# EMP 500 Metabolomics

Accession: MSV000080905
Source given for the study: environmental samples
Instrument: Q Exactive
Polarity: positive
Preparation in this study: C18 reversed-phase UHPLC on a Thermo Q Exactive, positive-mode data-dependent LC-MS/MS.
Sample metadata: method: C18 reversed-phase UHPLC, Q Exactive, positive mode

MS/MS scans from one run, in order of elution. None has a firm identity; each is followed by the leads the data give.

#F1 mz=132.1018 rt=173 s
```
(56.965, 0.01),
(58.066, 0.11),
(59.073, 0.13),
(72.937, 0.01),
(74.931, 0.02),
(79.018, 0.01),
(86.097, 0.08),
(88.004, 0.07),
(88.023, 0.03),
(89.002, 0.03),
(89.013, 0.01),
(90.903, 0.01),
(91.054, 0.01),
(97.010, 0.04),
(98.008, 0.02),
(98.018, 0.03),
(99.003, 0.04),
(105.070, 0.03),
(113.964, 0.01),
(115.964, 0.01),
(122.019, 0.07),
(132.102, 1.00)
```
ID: Composition C6H14NO2+; not identified further. A better scan would help confirm this.

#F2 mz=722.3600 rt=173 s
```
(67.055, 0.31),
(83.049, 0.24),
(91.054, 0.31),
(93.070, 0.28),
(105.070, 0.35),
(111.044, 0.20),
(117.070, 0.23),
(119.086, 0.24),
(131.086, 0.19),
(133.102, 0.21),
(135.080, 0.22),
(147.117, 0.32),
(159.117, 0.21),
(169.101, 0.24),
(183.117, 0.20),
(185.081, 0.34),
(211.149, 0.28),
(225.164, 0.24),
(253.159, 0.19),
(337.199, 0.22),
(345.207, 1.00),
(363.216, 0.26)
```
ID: Candidate ion formulas, none certain: C33H56NO16+, score 0.73. If C33H56NO16+: fragment formulas: 363.216 C21H31O5+, 345.207 C21H29O4+, 253.159 C18H21O+, 225.164 C17H21+, 211.149 C16H19+, 185.081 C9H13O4+, 183.117 C14H15+, 169.101 C13H13+, 159.117 C12H15+, 147.117 C11H15+, 135.080 C9H11O+, 133.102 C10H13+, 131.086 C10H11+, 119.086 C9H11+, 117.070 C9H9+, 111.044 C6H7O2+, 105.070 C8H9+, 93.070 C7H9+, 91.054 C7H7+, 83.049 C5H7O+, 67.055 C5H7+.

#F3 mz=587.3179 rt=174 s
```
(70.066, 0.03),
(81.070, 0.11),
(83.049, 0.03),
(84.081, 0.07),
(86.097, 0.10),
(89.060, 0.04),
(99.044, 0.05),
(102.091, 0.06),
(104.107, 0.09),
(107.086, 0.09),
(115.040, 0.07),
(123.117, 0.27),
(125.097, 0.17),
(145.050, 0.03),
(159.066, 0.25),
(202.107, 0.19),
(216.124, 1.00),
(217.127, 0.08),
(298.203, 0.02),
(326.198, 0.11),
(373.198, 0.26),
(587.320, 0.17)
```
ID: Candidate ion formulas, none certain: C28H47N2O11+, score 0.22. Low-mass fragments fit 125.097 C8H13O+, 123.117 C9H15+, 115.040 C5H7O3+, 107.086 C8H11+, 104.107 C5H14NO+, 86.097 C5H12N+, 84.081 C5H10N+, 81.070 C6H9+.

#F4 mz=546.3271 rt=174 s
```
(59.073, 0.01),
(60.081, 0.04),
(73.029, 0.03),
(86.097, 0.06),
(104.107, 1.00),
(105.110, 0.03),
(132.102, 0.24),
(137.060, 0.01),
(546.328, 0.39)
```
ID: Candidate ion formulas, none certain: C27H48NO10+, score 0.79. Low-mass fragments fit 132.102 C6H14NO2+, 104.107 C5H14NO+, 86.097 C5H12N+. Commonly read as 104.107 (choline), though other structures fit.

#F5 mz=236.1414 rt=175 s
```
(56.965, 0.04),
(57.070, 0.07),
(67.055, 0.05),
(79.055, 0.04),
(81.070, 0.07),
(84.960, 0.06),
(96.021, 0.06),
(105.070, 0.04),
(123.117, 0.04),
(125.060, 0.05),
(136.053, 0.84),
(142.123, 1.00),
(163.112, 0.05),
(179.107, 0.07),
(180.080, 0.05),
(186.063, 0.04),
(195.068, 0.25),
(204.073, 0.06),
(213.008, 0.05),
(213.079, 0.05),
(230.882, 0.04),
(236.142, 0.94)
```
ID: Best ion formula, uncertain: C12H23KNO+. Another ion of the same compound would help confirm this. Confidence 0.82.
Assigned peaks: 57.070 C4H9+; 67.055 C5H7+; 81.070 C6H9+; 96.021 C3H7KN+; 105.070 C8H9+; 136.053 C6H11KN+; 142.123 C8H16NO+; 236.142 C12H23KNO+ precursor

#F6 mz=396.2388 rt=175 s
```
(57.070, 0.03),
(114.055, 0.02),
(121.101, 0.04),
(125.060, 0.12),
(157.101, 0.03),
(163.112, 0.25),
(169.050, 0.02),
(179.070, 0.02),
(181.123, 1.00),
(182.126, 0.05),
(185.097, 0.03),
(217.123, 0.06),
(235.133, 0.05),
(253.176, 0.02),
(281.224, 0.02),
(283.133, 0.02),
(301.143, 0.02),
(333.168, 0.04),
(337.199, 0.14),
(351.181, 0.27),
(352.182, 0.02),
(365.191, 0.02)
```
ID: Likely formula C21H30O6 ([M+NH4]+, ion C21H34NO6+). Confidence 0.81.
Assigned peaks: 125.060 C7H9O2+; 163.112 C11H15O+; 181.123 C11H17O2+; 217.123 C14H17O2+; 235.133 C14H19O3+; 351.181 C19H27O6+

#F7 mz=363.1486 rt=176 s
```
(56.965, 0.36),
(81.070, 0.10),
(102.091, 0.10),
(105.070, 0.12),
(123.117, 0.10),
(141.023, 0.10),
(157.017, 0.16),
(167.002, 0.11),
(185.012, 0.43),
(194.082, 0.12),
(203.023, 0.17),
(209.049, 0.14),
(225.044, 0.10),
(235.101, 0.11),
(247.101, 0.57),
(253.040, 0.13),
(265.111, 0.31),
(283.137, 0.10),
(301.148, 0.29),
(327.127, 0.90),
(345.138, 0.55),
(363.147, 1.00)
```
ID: Candidate ion formulas, none certain: C17H23N4O3S+, score 0.50. The first would be C17H22N4O3S as [M+H]+. If C17H23N4O3S+: main product ions: 345.138 C17H21N4O2S+, 327.127 C17H19N4OS+, 301.148 C16H21N4S+, 265.111 C12H17N4OS+, 253.040 C9H9N4O3S+, 247.101 C12H15N4S+, 235.101 C11H15N4S+, 225.044 C8H9N4O2S+, 209.049 C8H9N4OS+, 203.023 C5H7N4O3S+, 194.082 C10H12NO3+, 185.012 C5H5N4O2S+, 167.002 C5H3N4OS+, 157.017 C4H5N4OS+, 141.023 C4H5N4S+, 123.117 C9H15+, 105.070 C8H9+, 102.091 C5H12NO+, 81.070 C6H9+. Precursor loses H2O to 345.138, 2 H2O to 327.127.

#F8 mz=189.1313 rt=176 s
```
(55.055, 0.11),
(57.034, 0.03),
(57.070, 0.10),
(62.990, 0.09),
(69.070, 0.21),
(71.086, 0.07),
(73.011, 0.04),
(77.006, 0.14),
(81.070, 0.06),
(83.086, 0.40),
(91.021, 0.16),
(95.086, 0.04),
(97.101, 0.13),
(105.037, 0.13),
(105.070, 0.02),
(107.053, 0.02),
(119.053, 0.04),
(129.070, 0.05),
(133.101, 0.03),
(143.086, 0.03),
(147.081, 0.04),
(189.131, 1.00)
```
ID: Likely formula C10H20OS ([M+H]+, ion C10H21OS+). Confidence 0.89.
Assigned peaks: 55.055 C4H7+; 57.034 C3H5O+; 57.070 C4H9+; 62.990 CH3OS+; 69.070 C5H9+; 71.086 C5H11+; 73.011 C3H5S+; 77.006 C2H5OS+; 81.070 C6H9+; 83.086 C6H11+; 91.021 C3H7OS+; 95.086 C7H11+; 97.101 C7H13+; 105.037 C4H9OS+; 107.053 C4H11OS+; 119.053 C5H11OS+; 189.131 C10H21OS+ precursor

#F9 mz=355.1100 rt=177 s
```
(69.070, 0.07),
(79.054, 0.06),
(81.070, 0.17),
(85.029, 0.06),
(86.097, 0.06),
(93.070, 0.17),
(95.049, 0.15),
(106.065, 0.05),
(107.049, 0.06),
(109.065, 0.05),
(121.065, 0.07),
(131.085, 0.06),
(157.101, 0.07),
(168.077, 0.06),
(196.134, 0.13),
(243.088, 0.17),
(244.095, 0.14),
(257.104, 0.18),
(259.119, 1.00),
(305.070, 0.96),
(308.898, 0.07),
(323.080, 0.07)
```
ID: Low-mass fragments fit 157.101 C12H13+, 131.085 C10H11+, 121.065 C8H9O+, 107.049 C7H7O+, 106.065 C7H8N+, 95.049 C6H7O+, 93.070 C7H9+, 86.097 C5H12N+, 85.029 C4H5O2+, 81.070 C6H9+, 79.054 C6H7+, 69.070 C5H9+.

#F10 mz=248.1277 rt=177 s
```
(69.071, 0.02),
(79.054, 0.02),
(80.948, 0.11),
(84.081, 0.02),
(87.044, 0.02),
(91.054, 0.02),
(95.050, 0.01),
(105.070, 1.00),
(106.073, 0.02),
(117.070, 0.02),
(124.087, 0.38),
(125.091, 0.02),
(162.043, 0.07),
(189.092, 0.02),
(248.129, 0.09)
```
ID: Best ion formula, uncertain: C14H18NO3+. Confidence 0.54.
Assigned peaks: 105.070 C8H9+; 248.129 C14H18NO3+ precursor

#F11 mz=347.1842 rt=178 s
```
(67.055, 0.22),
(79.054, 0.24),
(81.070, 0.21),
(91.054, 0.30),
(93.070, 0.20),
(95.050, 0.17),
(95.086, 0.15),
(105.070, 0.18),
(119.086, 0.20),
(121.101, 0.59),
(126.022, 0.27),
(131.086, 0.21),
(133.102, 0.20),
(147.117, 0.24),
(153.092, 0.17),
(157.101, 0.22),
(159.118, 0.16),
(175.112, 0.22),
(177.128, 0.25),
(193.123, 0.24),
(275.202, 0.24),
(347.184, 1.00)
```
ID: Best ion formula, uncertain: C20H27O5+. A better scan would help confirm this. Confidence 0.90.
Assigned peaks: 67.055 C5H7+; 79.054 C6H7+; 81.070 C6H9+; 91.054 C7H7+; 93.070 C7H9+; 95.050 C6H7O+; 95.086 C7H11+; 105.070 C8H9+; 119.086 C9H11+; 121.101 C9H13+; 131.086 C10H11+; 133.102 C10H13+; 147.117 C11H15+; 153.092 C9H13O2+; 157.101 C12H13+; 159.118 C12H15+; 175.112 C12H15O+; 177.128 C12H17O+; 193.123 C12H17O2+; 275.202 C18H27O2+; 347.184 C20H27O5+ precursor

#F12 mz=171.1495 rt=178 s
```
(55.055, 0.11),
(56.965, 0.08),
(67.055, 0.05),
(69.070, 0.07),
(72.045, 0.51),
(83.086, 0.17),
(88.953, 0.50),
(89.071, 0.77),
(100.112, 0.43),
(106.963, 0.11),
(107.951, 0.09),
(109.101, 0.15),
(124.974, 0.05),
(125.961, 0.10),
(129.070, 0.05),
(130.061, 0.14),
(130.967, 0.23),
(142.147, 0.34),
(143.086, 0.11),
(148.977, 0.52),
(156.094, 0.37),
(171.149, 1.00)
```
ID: Likely formula C9H18N2O ([M+H]+, ion C9H19N2O+). Confidence 0.88.
Possible structures for C9H18N2O [M+H]+ (probability): 3-Cyclohexyl-1,1-dimethylurea, CN(C)C(=O)NC1CCCCC1, p=0.32; 1-Cyclohexyl-3-ethylurea, CCNC(=O)NC1CCCCC1, p=0.04; not listed, p=0.64
Assigned peaks: 55.055 C4H7+; 67.055 C5H7+; 69.070 C5H9+; 72.045 C3H6NO+; 83.086 C6H11+; 89.071 C3H9N2O+; 100.112 C6H14N+; 109.101 C8H13+; 171.149 C9H19N2O+ precursor

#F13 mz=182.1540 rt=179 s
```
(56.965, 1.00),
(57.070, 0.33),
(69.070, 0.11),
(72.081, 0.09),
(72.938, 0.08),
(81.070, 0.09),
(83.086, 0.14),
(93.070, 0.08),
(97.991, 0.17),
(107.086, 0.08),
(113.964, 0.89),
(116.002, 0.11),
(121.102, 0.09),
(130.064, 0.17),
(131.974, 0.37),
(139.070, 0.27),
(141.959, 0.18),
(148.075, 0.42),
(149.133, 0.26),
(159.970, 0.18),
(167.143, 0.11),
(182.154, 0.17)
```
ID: Best ion formula, uncertain: C11H20NO+. Much of the strong signal is not assigned to this ion.

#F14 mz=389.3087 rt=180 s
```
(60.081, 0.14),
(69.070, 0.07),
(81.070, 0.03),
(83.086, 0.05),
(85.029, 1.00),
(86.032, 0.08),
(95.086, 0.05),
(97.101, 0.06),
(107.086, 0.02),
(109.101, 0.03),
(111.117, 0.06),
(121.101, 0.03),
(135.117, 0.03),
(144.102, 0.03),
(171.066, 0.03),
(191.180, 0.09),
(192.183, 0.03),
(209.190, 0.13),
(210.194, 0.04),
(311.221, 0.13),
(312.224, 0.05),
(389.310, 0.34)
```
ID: Best ion formula, uncertain: C21H42NO5+. The selected precursor is its M+1 isotope peak. Confidence 0.63.

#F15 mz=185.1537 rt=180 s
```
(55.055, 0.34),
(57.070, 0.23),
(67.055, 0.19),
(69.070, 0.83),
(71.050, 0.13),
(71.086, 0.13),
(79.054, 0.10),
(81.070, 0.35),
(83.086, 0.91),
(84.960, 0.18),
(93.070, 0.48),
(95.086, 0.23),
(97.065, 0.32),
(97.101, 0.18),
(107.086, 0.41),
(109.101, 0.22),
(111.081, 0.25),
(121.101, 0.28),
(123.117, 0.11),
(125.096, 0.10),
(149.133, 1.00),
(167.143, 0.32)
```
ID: Likely delta-Undecalactone, CCCCCCC1CCCC(=O)O1 or a close isomer (C11H20O2, [M+H]+). Confidence 0.80.
Possible structures (probability): delta-Undecalactone, CCCCCCC1CCCC(=O)O1 as [M+H]+, p=0.31; 11-hydroxyundecanoic acid, O=C(O)CCCCCCCCCCO as [M+H-H2O]+, p=0.06; CCCCCCC1(C)CCC(=O)O1 as [M+H]+, p=0.04; not listed, p=0.59
Assigned peaks: 55.055 C4H7+; 57.070 C4H9+; 67.055 C5H7+; 69.070 C5H9+; 71.050 C4H7O+; 71.086 C5H11+; 79.054 C6H7+; 81.070 C6H9+; 83.086 C6H11+; 93.070 C7H9+; 95.086 C7H11+; 97.065 C6H9O+; 97.101 C7H13+; 107.086 C8H11+; 109.101 C8H13+; 111.081 C7H11O+; 121.101 C9H13+; 123.117 C9H15+; 125.096 C8H13O+; 149.133 C11H17+; 167.143 C11H19O+

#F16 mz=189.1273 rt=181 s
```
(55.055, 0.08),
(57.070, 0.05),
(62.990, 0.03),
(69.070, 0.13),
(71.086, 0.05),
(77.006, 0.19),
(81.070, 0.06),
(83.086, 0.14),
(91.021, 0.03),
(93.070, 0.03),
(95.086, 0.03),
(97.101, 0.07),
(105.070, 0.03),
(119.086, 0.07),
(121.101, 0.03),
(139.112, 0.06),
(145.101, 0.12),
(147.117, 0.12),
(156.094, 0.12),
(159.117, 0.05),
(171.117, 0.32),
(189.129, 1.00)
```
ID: Precursor loses H2O to 171.117, CH2O to 159.117, C2H2O to 147.117. Low-mass fragments fit 171.117 C13H15+, 159.117 C12H15+, 147.117 C11H15+, 145.101 C11H13+, 121.101 C9H13+, 119.086 C9H11+, 105.070 C8H9+, 97.101 C7H13+, 95.086 C7H11+, 93.070 C7H9+, 83.086 C6H11+, 81.070 C6H9+, 71.086 C5H11+, 69.070 C5H9+, 57.070 C4H9+, 55.055 C4H7+.

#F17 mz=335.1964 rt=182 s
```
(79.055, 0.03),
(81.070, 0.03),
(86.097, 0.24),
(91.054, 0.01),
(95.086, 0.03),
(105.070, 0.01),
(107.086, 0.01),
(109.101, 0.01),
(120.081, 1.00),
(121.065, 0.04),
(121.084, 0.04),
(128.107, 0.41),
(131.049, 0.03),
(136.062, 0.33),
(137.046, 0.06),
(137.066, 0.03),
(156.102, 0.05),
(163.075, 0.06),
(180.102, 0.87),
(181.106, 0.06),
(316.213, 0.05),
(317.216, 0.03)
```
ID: [M+H]+ of C18H26N2O4; a weak lead is COC(=O)C(Cc1ccccc1)NC(=O)C(CC(C)C)NC(C)=O or something close to it. Confidence 0.61.
Possible structures for C18H26N2O4 [M+H]+ (probability): COC(=O)C(Cc1ccccc1)NC(=O)C(CC(C)C)NC(C)=O, p=0.61; not listed, p=0.39
Assigned peaks: 86.097 C5H12N+; 120.081 C8H10N+; 128.107 C7H14NO+; 156.102 C8H14NO2+; 163.075 C10H11O2+; 180.102 C10H14NO2+

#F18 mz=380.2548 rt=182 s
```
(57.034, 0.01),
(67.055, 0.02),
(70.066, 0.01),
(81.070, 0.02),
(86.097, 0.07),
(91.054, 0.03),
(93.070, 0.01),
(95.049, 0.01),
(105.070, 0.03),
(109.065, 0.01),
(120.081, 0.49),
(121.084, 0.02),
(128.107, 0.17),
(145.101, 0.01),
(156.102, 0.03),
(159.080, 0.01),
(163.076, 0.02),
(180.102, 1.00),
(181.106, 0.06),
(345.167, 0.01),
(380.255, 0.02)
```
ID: Candidate ion formulas, none certain: C20H34N3O4+, score 0.67. The first would be C20H33N3O4 as [M+H]+. If C20H34N3O4+: main product ions: 180.102 C10H14NO2+, 128.107 C7H14NO+, 120.081 C8H10N+, 86.097 C5H12N+.

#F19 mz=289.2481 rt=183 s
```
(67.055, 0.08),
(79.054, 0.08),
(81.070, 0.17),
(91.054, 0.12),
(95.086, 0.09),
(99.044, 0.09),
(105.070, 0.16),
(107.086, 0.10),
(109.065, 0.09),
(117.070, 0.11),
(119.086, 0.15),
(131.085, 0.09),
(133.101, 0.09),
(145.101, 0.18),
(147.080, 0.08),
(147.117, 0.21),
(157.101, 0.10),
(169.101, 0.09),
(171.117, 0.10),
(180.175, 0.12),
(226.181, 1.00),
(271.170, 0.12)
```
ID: Best ion formula, uncertain: C15H33N2O3+. Another ion of the same compound would help confirm this. Confidence 0.59.
Assigned peaks: 67.055 C5H7+; 79.054 C6H7+; 81.070 C6H9+; 91.054 C7H7+; 95.086 C7H11+; 99.044 C5H7O2+; 105.070 C8H9+; 107.086 C8H11+; 109.065 C7H9O+; 117.070 C9H9+; 119.086 C9H11+; 131.085 C10H11+; 133.101 C10H13+; 145.101 C11H13+; 147.080 C10H11O+; 147.117 C11H15+; 157.101 C12H13+; 180.175 C12H22N+; 226.181 C13H24NO2+

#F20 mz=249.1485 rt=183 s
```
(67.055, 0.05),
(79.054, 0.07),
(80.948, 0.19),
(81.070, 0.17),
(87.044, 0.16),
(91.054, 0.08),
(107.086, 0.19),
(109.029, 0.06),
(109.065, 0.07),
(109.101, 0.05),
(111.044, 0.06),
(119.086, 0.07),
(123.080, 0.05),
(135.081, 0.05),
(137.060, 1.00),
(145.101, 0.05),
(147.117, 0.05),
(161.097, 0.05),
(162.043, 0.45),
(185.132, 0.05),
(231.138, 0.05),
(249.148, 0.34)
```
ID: Likely formula C15H20O3 ([M+H]+, ion C15H21O3+). Confidence 0.84.
Possible structures for C15H20O3 [M+H]+ (probability): Atractylenolide III, C=C1CCCC2(C)CC3(O)OC(=O)C(C)=C3CC12, p=0.21; not listed, p=0.79
Assigned peaks: 67.055 C5H7+; 79.054 C6H7+; 81.070 C6H9+; 87.044 C4H7O2+; 91.054 C7H7+; 107.086 C8H11+; 109.029 C6H5O2+; 109.065 C7H9O+; 109.101 C8H13+; 111.044 C6H7O2+; 119.086 C9H11+; 123.080 C8H11O+; 135.081 C9H11O+; 137.060 C8H9O2+; 145.101 C11H13+; 147.117 C11H15+; 161.097 C11H13O+; 185.132 C14H17+; 231.138 C15H19O2+; 249.148 C15H21O3+ precursor

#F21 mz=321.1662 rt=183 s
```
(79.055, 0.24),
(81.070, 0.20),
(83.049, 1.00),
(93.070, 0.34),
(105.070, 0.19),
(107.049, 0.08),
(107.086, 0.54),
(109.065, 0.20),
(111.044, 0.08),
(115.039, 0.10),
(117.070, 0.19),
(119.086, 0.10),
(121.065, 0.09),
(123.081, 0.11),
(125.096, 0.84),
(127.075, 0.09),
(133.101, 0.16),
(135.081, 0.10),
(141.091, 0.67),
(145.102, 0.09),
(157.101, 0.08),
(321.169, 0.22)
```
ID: Best ion formula, uncertain: C13H25N2O7+. Another ion of the same compound would help confirm this. Confidence 0.72.
Assigned peaks: 79.055 C6H7+; 81.070 C6H9+; 83.049 C5H7O+; 93.070 C7H9+; 105.070 C8H9+; 107.049 C7H7O+; 107.086 C8H11+; 109.065 C7H9O+; 111.044 C6H7O2+; 115.039 C5H7O3+; 117.070 C9H9+; 119.086 C9H11+; 121.065 C8H9O+; 123.081 C8H11O+; 125.096 C8H13O+; 127.075 C7H11O2+; 133.101 C10H13+; 135.081 C9H11O+; 141.091 C8H13O2+; 145.102 C11H13+; 157.101 C12H13+; 321.169 C13H25N2O7+ precursor

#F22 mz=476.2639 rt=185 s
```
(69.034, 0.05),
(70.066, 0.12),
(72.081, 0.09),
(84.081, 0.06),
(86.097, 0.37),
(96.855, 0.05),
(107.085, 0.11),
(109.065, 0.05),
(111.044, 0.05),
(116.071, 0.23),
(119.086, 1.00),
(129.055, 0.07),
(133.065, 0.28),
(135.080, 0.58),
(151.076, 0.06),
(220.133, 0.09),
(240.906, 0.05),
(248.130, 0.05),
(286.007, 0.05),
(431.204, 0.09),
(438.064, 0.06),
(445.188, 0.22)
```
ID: Best ion formula, uncertain: C24H39NNaO7+. Another ion of the same compound would help confirm this. Confidence 0.64.
Assigned peaks: 69.034 C4H5O+; 70.066 C4H8N+; 72.081 C4H10N+; 84.081 C5H10N+; 86.097 C5H12N+; 107.085 C8H11+; 109.065 C7H9O+; 111.044 C6H7O2+; 116.071 C5H10NO2+; 119.086 C9H11+; 129.055 C6H9O3+; 133.065 C9H9O+; 135.080 C9H11O+; 151.076 C9H11O2+; 220.133 C13H18NO2+; 431.204 C22H32NaO7+
